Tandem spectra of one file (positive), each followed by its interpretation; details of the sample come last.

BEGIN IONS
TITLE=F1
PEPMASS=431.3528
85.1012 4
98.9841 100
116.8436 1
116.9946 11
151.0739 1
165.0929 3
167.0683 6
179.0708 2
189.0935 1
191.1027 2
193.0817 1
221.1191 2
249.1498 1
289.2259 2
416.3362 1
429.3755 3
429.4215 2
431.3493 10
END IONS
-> Tentative composition C28H47O3+. A better scan would help confirm this. Some main peaks are unassigned, so the spectrum may be mixed. Retention 497 s.

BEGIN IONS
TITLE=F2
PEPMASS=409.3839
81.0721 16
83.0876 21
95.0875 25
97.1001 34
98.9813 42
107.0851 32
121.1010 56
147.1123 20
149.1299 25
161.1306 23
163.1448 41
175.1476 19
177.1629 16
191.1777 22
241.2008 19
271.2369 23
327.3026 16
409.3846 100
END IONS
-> Tentative composition C30H49+. Some main peaks are unassigned, so the spectrum may be mixed. Retention 500 s.

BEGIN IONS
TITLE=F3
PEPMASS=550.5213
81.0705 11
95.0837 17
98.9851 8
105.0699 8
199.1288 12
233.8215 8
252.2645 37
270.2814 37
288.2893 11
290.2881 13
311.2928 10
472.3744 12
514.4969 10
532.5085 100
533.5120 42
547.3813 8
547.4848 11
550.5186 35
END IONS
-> Probably Cer 35:2;O2, C35H67NO3, as [M+H]+. Retention 500 s.
Peak formulas, by exact mass: 81.0705 = C6H9+; 105.0699 = C8H9+; 288.2893 = C17H38NO2+; 311.2928 = C20H39O2+; 514.4969 = C35H64NO+ (loss of 2 H2O); 532.5085 = C35H66NO2+ (loss of H2O); 550.5186 = C35H68NO3+ precursor

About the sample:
Organism or sample type: Homo sapiens
Acquired on: maXis
Material: feces (swab extract)
Extract: 90% ethanol
Dataset: AMG 500 09202016
Repository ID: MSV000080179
